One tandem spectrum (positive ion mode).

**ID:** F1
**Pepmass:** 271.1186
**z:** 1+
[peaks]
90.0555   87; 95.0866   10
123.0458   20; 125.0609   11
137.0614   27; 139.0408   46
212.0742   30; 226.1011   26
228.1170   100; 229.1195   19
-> Mass differences fit C6H10O4 to 125.0609, C6H8O6 to 95.0866. Low-mass fragments fit 90.0555 C3H8NO2+. tR 98 s.

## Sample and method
Listed for the study as a whole: Homo sapiens, environmental samples
MS platform: Orbitrap (Q-Exactive)
Study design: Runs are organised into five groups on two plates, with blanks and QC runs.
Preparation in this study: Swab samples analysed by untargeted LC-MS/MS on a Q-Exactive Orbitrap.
Material: swab
MassIVE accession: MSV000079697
